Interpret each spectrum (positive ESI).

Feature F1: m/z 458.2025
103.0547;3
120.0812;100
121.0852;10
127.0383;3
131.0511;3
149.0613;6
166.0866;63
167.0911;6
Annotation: Best ion formula, uncertain: C21H32NO10+. Likely class: Carboxylic acids and derivatives. Retention 31 s.
Fragment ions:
120.0812: C8H10N+
149.0613: C9H9O2+
166.0866: C9H12NO2+

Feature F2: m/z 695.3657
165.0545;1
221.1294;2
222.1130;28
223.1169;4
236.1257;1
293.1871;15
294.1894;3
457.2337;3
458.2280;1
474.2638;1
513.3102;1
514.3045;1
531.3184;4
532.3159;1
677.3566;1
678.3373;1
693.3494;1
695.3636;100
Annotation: Ranked ion formulas (unconfirmed): C41H51N4O4S+ (score 0.09, explains 94%). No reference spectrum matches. Retention 221 s.

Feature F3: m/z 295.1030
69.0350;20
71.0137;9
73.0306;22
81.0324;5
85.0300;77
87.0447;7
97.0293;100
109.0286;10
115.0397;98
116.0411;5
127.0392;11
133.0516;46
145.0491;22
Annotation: Ion formula C11H19O9+; adduct and structure open. A better scan would help confirm this. Retention 241 s.
Chance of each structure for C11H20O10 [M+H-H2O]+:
Vicianose, OC1COC(OCC2OC(O)C(O)C(O)C2O)C(O)C1O, p=0.04
beta-Gal-(1->3)-Ara, OCC1OC(OC2C(O)COC(O)C2O)C(O)C(O)C1O, p=0.03
Glcp-(1<->1)-Xylp, OCC1OC(OC2OCC(O)C(O)C2O)C(O)C(O)C1O, p=0.03
something else, p=0.90
Fragment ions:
71.0137: C3H3O2+
87.0447: C4H7O2+
97.0293: C5H5O2+
109.0286: C6H5O2+
115.0397: C5H7O3+
127.0392: C6H7O3+

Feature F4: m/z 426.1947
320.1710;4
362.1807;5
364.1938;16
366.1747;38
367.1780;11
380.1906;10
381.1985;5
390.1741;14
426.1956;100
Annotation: Losses from the precursor: 2 H2O to 390.1741, CH2O2 to 380.1906, C2H4O2 to 366.1747. Ranked ion formulas (unconfirmed): C23H29N3O3P+ (score 0.32, explains 88%). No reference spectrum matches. Retention 269 s.

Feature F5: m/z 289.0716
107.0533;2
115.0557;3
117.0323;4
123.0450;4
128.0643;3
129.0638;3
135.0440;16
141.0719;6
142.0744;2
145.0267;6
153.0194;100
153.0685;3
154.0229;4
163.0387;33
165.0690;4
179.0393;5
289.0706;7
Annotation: Best ion formula, uncertain: C15H13O6+. This spectrum alone may not be enough to confirm it. Retention 270 s.
Chance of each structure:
Epigallocatechin, Oc1cc(O)c2c(c1)OC(c1cc(O)c(O)c(O)c1)C(O)C2 as [M+H-H2O]+, p=0.30
O=C1C=CC(C2Oc3cc(O)cc(O)c3CC2O)=CC1=O as [M+H]+, p=0.04
something else, p=0.66
Fragment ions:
123.0450: C7H7O2+
135.0440: C8H7O2+
153.0194: C7H5O4+
289.0706: C15H13O6+ precursor

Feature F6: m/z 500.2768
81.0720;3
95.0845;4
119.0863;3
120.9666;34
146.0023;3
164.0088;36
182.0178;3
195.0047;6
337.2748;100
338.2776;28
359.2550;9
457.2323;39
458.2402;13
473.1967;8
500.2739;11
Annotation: C23H44NNaO7P+; most likely C23H44NO7P as [M+Na]+. No structure assigned. A better scan would help confirm this. Retention 399 s.
Fragment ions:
164.0088: C2H8NNaO4P+
195.0047: C3H9NaO6P+
337.2748: C21H37O3+
500.2739: C23H44NNaO7P+ precursor

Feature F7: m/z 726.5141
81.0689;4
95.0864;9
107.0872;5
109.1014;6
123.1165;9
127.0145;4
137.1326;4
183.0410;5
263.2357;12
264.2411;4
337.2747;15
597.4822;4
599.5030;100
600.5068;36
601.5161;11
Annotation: Best ion formula, uncertain: C41H74O8P+. The selected precursor is its M+1 isotope peak. Retention 532 s.

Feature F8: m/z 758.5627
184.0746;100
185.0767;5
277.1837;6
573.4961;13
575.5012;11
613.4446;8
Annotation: Best ion formula, uncertain: C42H79NO8P+. The selected precursor is its M+2 isotope peak. Retention 548 s.

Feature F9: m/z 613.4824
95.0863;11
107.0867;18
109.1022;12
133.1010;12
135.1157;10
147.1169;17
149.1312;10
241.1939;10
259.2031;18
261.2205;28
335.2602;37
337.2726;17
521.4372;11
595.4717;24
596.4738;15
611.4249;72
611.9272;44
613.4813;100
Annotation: Losses from the precursor: H2O to 595.4717. By mass alone: 147.1169 C11H15+, 109.1022 C8H13+, 107.0867 C8H11+, 95.0863 C7H11+. No confident formula. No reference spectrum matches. Retention 607 s.

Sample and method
Species: Solanum lycopersicum
Mass spectrometer: maXis
This injection: treatment: fresh; strain: cherry tomato; method: C18 reverse phase, positive ESI, maXis Impact; setting: Grocery Store; extract: ethanol-water (19:1); organic: yes; material: tomato fruit
Project: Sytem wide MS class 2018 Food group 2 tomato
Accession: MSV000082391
